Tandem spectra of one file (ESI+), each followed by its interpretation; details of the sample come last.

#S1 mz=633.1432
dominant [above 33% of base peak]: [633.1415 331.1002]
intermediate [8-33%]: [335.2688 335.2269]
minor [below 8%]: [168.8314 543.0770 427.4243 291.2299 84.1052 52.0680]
[M+Na]+ of C27H30O16; a weak lead is RUTIN, CC1OC(OCC2OC(Oc3c(-c4ccc(O)c(O)c4)oc4cc(O)cc(O)c4c3=O)C(O)C(O)C2O)C(O)C(O)C1O or something close to it. RT 4.4 min.

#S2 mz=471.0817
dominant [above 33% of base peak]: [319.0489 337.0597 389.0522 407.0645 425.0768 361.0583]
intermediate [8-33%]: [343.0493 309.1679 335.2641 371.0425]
Precursor loses CH2O2 to 425.0768, CH2O2 + H2O to 407.0645. Tentative formulas, best first: C16H23O14S+, score 0.51. If right, neutral C16H22O14S, [M+H]+. If C16H23O14S+: fragments: 425.0768 C15H21O12S+, 407.0645 C15H19O11S+, 389.0522 C15H17O10S+, 371.0425 C15H15O9S+, 361.0583 C14H17O9S+, 337.0597 C12H17O9S+, 319.0489 C12H15O8S+. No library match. RT 4.4 min.

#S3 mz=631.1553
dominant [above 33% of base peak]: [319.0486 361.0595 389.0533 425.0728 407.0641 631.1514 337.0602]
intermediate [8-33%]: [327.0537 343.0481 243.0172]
Tentative formulas, best first: C32H27N2O12+, score 0.09. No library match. RT 4.5 min.

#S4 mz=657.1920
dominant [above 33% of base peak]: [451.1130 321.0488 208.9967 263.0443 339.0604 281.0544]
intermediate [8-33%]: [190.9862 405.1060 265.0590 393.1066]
Best ion formula, uncertain: C34H34NaO12+. Another ion of the same compound would help confirm this. RT 4.5 min.

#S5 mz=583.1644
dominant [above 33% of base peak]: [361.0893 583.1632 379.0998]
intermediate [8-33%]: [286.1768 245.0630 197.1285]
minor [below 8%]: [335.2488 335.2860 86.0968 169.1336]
[M+Na]+ of C24H32O15; a weak lead is COc1cc(C=CC(=O)OC2C(O)C(CO)OC2(CO)OC2OC(COC(C)=O)C(O)C(O)C2O)ccc1O or something close to it. Class: Cinnamic acids and derivatives. RT 4.5 min.
Peak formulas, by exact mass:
583.1632: C24H32NaO15+ (precursor)
379.0998: C16H20NaO9+
361.0893: C16H18NaO8+
245.0630: C8H14NaO7+
Possible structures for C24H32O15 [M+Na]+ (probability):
18% COc1cc(C=CC(=O)OC2C(O)C(CO)OC2(CO)OC2OC(COC(C)=O)C(O)C(O)C2O)ccc1O
9% COc1cc(C=CC(=O)OCC2OC(CO)(OC3OC(COC(C)=O)C(O)C(O)C3O)C(O)C2O)ccc1O
6% COc1cc(C=CC(=O)OC2C(O)C(CO)OC2(CO)OC2OC(CO)C(O)C(O)C2OC(C)=O)ccc1O (in silico)
67% something else

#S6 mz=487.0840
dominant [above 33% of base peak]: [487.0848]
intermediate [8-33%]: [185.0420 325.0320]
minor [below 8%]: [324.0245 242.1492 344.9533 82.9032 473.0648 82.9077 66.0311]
[M+Na]+ of C21H20O12; a weak lead is Hyperoside, O=c1c(OC2OC(CO)C(O)C(O)C2O)c(-c2ccc(O)c(O)c2)oc2cc(O)cc(O)c12 or something close to it. Class: Flavonoids. RT 4.5 min.
Peak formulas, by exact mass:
487.0848: C21H20NaO12+ (precursor)
325.0320: C15H10NaO7+
324.0245: C15H9NaO7+•
185.0420: C6H10NaO5+
Possible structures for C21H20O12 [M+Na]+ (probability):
63% Hyperoside, O=c1c(OC2OC(CO)C(O)C(O)C2O)c(-c2ccc(O)c(O)c2)oc2cc(O)cc(O)c12
8% Isoquercitroside, O=c1c(OC2OC(C(O)CO)C(O)C2O)c(-c2ccc(O)c(O)c2)oc2cc(O)cc(O)c12
29% something else

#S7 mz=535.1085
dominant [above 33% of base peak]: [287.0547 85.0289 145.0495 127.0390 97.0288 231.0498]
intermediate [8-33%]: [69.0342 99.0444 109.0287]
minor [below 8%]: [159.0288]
Likely UNII-Y21Y84KXUM, O=C(O)CC(=O)OCC1OC(Oc2c(-c3ccc(O)cc3)oc3cc(O)cc(O)c3c2=O)C(O)C(O)C1O or a close isomer (C24H22O14, [M+H]+). RT 4.7 min.
Peak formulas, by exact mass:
287.0547: C15H11O6+
231.0498: C9H11O7+
159.0288: C6H7O5+
145.0495: C6H9O4+
127.0390: C6H7O3+
109.0287: C6H5O2+
99.0444: C5H7O2+
97.0288: C5H5O2+
85.0289: C4H5O2+
69.0342: C4H5O+
Possible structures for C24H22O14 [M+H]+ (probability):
73% UNII-Y21Y84KXUM, O=C(O)CC(=O)OCC1OC(Oc2c(-c3ccc(O)cc3)oc3cc(O)cc(O)c3c2=O)C(O)C(O)C1O
27% something else

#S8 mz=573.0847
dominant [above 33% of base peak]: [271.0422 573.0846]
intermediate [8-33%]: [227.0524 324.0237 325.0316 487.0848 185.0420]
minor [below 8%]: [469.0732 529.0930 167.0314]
[M+Na]+ of C24H22O15; a weak lead is Quercetin 3-O-malonylglucoside, O=C(O)CC(=O)OCC1OC(Oc2c(-c3ccc(O)c(O)c3)oc3cc(O)cc(O)c3c2=O)C(O)C(O)C1O or something close to it. RT 4.7 min.
Peak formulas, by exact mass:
573.0846: C24H22NaO15+ (precursor)
529.0930: C23H22NaO13+ (loss of CO2)
487.0848: C21H20NaO12+ (loss of C3H2O3)
469.0732: C21H18NaO11+
325.0316: C15H10NaO7+
324.0237: C15H9NaO7+•
271.0422: C9H12NaO8+
227.0524: C8H12NaO6+
185.0420: C6H10NaO5+
167.0314: C6H8NaO4+
Possible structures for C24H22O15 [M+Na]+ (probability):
54% Quercetin 3-O-malonylglucoside, O=C(O)CC(=O)OCC1OC(Oc2c(-c3ccc(O)c(O)c3)oc3cc(O)cc(O)c3c2=O)C(O)C(O)C1O
7% O=C(O)CC(=O)OC1C(O)C(CO)OC(Oc2c(-c3ccc(O)c(O)c3)oc3cc(O)cc(O)c3c2=O)C1O
5% O=C(O)CC(=O)OC1C(Oc2c(-c3ccc(O)c(O)c3)oc3cc(O)cc(O)c3c2=O)OC(CO)C(O)C1O
34% something else

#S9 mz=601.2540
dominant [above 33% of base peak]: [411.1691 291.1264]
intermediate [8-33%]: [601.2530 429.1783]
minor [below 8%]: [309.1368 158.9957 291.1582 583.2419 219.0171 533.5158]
Tentative formulas, best first: C34H37N2O8+, score 0.61. If right, neutral C34H36N2O8, [M+H]+. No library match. RT 4.9 min.

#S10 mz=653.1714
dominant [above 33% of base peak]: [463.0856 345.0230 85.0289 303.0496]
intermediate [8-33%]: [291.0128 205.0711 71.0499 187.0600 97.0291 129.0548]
[M+H]+ of C29H32O17; a weak lead is CC(=O)OC1C(Oc2c(-c3ccc(O)c(O)c3)oc3cc(O)cc(O)c3c2=O)OC(COC2OC(C)C(O)C(O)C2O)C(O)C1O or something close to it. Class: Flavonoids. RT 4.9 min.
Peak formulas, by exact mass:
463.0856: C21H19O12+
345.0230: C16H9O9+
303.0496: C15H11O7+
291.0128: C13H7O8+
205.0711: C8H13O6+
187.0600: C8H11O5+
129.0548: C6H9O3+
97.0291: C5H5O2+
85.0289: C4H5O2+
71.0499: C4H7O+
Possible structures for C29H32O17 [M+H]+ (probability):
19% CC(=O)OC1C(Oc2c(-c3ccc(O)c(O)c3)oc3cc(O)cc(O)c3c2=O)OC(COC2OC(C)C(O)C(O)C2O)C(O)C1O
3% CC(=O)OCC1OC(OC2C(C)OC(Oc3c(-c4ccc(O)c(O)c4)oc4cc(O)cc(O)c4c3=O)C(O)C2O)C(O)C(O)C1O
78% something else

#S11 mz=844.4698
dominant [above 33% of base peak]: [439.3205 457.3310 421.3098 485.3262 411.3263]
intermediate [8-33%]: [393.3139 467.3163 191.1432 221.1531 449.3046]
Likely 3-Glu-28-Glu Medicagenic acid (NMR), CC1(C)CCC2(C(=O)OC3OC(CO)C(O)C(O)C3O)CCC3(C)C(=CCC4C5(C)CC(O)C(OC6OC(CO)C(O)C(O)C6O)C(C)(C(=O)O)C5CCC43C)C2C1 or a close isomer (C42H66O16, [M+NH4]+). RT 4.9 min.
Peak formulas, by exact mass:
485.3262: C30H45O5+
467.3163: C30H43O4+
457.3310: C29H45O4+
449.3046: C30H41O3+
439.3205: C29H43O3+
421.3098: C29H41O2+
411.3263: C28H43O2+
393.3139: C28H41O+
221.1531: C14H21O2+
191.1432: C13H19O+

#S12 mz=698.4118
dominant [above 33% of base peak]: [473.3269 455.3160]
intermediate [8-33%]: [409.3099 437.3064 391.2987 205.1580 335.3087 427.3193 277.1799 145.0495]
[M+NH4]+ of C36H56O12; a weak lead is CC1(C)CCC2(C(=O)OC3OC(CO)C(O)C(O)C3O)CCC3(C)C(=CCC4C5(C)CC(O)C(O)C(C)(OC=O)C5CCC43C)C2C1O or something close to it. Class: Prenol lipids. RT 5.0 min.
Peak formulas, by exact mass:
473.3269: C29H45O5+
455.3160: C29H43O4+
427.3193: C28H43O3+
409.3099: C28H41O2+
277.1799: C17H25O3+
205.1580: C14H21O+
145.0495: C6H9O4+

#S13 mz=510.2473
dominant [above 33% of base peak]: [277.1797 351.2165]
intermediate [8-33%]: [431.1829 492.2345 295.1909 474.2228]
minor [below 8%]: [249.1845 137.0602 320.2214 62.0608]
Tentative formulas, best first: C27H37NNaO7+, score 0.37. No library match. RT 5.6 min.

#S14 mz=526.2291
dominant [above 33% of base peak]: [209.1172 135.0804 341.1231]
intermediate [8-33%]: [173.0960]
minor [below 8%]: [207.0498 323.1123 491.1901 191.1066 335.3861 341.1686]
Ion C25H36NO11+, likely [M+NH4]+ of C25H32O11; structure open. RT 5.6 min.
Peak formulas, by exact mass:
341.1231: C16H21O8+
323.1123: C16H19O7+
209.1172: C12H17O3+
207.0498: C7H11O7+
173.0960: C12H13O+
135.0804: C9H11O+

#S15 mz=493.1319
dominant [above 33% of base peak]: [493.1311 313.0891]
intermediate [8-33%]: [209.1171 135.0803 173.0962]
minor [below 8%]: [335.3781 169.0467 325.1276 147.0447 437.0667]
Best ion formula, uncertain: C21H26NaO12+. RT 5.8 min.
Peak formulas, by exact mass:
493.1311: C21H26NaO12+ (precursor)
313.0891: C12H18NaO8+
209.1171: C12H17O3+
173.0962: C12H13O+
169.0467: C6H10NaO4+
135.0803: C9H11O+

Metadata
Organism: Rumex scutatus
Instrument: Orbitrap Fusion
Material: leaf
Setting: botanical garden, adult live plants
Project: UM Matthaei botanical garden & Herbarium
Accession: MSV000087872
